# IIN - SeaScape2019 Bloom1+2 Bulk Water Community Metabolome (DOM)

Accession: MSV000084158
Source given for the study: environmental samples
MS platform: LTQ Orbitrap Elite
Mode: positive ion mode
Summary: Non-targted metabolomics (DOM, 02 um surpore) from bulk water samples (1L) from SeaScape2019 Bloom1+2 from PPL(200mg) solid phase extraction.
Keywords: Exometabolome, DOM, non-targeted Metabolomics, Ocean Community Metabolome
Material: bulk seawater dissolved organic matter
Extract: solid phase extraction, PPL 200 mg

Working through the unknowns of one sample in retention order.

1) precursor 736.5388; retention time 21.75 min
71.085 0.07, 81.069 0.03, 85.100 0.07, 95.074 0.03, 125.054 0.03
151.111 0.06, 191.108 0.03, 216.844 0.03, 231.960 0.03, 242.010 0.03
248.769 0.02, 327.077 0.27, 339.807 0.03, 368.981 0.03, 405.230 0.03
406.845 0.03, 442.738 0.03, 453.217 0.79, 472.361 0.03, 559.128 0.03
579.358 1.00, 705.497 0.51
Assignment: Neutral losses: CH5N to 705.497. Small ions: 151.111 C10H15O+, 71.085 C5H11+. No formula scored well. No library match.

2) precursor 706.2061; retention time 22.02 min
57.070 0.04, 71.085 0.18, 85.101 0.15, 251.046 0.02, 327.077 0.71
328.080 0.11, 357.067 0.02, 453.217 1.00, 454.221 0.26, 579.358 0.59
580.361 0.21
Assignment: Small ions: 85.101 C6H13+, 71.085 C5H11+. No formula scored well. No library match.

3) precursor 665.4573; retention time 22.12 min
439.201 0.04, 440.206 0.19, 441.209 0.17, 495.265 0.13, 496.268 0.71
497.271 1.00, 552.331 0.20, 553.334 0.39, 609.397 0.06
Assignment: Best ion formula, uncertain: C42H64O4P+. The selected precursor is its M+2 isotope peak.

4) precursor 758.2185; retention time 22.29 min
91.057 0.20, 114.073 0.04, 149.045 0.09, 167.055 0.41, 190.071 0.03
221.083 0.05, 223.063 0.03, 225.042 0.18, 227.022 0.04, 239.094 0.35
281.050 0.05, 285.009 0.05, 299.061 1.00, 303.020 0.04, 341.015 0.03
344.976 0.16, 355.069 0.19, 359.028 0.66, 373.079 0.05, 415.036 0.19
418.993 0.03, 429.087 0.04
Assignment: Likely siloxane background ion.

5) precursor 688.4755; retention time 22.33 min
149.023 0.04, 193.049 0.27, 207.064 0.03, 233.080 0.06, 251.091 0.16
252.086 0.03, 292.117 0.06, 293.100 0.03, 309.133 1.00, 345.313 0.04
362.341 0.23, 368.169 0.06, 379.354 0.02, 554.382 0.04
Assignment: Tentative formulas, best first: C40H66NO8+ (score 0.90, explains 90%). The first would be C40H65NO8 as [M+H]+. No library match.

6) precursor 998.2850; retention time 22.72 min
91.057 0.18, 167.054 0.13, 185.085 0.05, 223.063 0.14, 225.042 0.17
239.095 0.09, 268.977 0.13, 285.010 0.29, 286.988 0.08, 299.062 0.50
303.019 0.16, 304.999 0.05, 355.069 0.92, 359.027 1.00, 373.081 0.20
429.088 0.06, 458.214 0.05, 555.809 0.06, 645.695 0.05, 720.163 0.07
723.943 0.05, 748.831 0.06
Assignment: Likely siloxane background ion.

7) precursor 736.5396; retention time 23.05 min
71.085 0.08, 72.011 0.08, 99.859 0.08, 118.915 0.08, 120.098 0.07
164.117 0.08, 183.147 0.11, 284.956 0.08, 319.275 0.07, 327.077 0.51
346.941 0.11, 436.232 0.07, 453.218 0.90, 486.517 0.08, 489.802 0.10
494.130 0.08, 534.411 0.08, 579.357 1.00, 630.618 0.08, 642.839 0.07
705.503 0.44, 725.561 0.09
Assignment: Best ion formula, uncertain: C46H75NO4P+. This ion alone may not settle the call.

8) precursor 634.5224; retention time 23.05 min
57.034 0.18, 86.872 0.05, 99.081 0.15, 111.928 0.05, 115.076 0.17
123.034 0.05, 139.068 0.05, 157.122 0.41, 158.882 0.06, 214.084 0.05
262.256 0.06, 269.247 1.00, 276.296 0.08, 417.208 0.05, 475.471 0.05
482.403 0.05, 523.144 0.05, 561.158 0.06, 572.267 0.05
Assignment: Small ions: 157.122 C9H17O2+, 115.076 C6H11O2+, 99.081 C6H11O+, 57.034 C3H5O+. Tentative formulas, best first: C35H72NO8+ (score 0.73, explains 47%). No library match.

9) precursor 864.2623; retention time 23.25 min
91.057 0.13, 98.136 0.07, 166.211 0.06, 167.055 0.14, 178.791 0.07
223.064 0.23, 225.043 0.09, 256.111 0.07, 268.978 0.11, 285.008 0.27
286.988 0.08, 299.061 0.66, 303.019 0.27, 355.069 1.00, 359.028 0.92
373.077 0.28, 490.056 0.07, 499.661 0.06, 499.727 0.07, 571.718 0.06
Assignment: Likely siloxane background ion.

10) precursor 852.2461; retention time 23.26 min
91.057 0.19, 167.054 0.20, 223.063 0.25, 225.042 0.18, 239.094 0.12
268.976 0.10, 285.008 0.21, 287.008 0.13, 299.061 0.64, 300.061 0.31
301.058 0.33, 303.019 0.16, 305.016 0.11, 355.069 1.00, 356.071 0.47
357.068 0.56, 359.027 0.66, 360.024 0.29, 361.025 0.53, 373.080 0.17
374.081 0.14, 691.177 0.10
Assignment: Likely siloxane background ion.

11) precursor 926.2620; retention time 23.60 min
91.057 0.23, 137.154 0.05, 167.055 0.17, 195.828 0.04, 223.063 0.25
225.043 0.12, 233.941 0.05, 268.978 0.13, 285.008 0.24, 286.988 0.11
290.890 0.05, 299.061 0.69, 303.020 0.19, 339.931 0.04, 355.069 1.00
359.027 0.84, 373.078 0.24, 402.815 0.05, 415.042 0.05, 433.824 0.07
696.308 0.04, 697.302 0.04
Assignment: Likely siloxane background ion.

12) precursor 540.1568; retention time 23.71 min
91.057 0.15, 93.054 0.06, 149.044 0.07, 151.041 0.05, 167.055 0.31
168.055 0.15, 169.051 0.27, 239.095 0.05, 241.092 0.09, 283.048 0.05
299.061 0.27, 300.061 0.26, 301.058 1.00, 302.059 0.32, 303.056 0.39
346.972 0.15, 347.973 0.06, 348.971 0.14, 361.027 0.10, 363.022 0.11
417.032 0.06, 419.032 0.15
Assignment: Small ions: 168.055 C10H6N3+, 149.044 C5H9O5+, 93.054 C3H9O3+. No formula scored well. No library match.

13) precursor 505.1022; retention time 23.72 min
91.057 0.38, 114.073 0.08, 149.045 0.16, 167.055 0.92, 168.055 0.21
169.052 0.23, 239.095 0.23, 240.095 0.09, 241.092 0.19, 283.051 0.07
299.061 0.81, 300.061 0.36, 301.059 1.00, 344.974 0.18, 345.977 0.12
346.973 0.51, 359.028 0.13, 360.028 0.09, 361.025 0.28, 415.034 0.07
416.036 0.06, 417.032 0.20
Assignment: Small ions: 168.055 C10H6N3+, 149.045 C6H5N4O+. No formula scored well. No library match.

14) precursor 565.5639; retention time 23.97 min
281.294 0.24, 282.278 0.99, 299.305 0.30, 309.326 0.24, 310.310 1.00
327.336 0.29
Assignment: Likely N-[2-(hexadecanoylamino)ethyl]octadecanamide, CCCCCCCCCCCCCCCCCC(=O)NCCNC(=O)CCCCCCCCCCCCCCC or a close isomer (C36H72N2O2, [M+H]+). Class: Fatty Acyls.
Structure candidates for C36H72N2O2 [M+H]+, most likely first: N-[2-(hexadecanoylamino)ethyl]octadecanamide, CCCCCCCCCCCCCCCCCC(=O)NCCNC(=O)CCCCCCCCCCCCCCC, p=0.73; something else, p=0.27

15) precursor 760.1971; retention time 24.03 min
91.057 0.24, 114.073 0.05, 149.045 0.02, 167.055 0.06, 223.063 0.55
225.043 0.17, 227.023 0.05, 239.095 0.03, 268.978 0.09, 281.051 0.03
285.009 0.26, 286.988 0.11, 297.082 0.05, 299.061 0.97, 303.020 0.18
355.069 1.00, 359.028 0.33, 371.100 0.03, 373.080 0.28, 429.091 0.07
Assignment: Likely siloxane background ion.

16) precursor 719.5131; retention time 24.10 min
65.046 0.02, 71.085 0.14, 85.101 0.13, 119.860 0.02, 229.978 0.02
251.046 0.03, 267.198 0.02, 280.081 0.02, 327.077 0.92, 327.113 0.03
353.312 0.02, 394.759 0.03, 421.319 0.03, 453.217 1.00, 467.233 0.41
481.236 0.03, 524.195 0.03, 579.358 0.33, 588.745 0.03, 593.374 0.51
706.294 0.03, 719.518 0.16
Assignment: Ion C46H72O4P+, likely [M+H]+ of C46H71O4P; structure open.

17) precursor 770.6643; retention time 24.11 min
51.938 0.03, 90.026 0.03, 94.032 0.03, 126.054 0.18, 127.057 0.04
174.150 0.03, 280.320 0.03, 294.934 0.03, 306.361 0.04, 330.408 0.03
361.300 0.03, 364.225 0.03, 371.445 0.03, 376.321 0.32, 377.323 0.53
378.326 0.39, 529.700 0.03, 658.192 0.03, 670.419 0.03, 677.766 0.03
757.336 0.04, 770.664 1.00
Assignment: Small ions: 126.054 C6H8NO2+. No formula scored well. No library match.

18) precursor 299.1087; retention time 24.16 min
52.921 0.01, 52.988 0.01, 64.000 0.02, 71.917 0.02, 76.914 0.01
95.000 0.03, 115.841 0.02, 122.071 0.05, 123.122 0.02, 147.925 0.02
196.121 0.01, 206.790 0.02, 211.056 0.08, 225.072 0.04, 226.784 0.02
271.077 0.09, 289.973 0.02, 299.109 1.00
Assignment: Composition C12H20NaO7+; not identified further.

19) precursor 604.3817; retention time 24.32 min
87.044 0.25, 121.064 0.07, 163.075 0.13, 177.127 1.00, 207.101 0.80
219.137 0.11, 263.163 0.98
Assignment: Peaks explained: 263.163 C16H23O3+, 207.101 C12H15O3+, 177.127 C12H17O+, 87.044 C4H7O2+. Likely Cc1cc(CCC(=O)OCCOCCOCCOC(=O)CCc2cc(C)c(O)c(C(C)(C)C)c2)cc(C(C)(C)C)c1O (C34H50O8, [M+NH4]+). Class: Benzene and substituted derivatives.
Structure candidates for C34H50O8 [M+NH4]+, most likely first: Cc1cc(CCC(=O)OCCOCCOCCOC(=O)CCc2cc(C)c(O)c(C(C)(C)C)c2)cc(C(C)(C)C)c1O, p=0.84; something else, p=0.16

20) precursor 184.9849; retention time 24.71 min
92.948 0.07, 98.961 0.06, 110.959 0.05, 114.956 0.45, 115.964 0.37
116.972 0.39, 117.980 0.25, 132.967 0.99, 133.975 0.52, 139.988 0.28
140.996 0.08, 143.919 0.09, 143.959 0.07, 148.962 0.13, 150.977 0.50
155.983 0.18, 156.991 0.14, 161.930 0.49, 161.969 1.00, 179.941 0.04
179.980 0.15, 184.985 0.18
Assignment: Likely inorganic or metal-containing ion.

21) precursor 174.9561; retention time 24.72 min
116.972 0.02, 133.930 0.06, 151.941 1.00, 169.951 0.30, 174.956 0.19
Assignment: Likely inorganic or metal-containing ion.

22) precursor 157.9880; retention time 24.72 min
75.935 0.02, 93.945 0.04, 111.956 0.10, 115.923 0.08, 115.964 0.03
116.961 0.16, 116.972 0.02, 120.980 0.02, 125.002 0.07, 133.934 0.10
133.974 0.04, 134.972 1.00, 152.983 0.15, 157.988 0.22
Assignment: Likely inorganic or metal-containing ion.
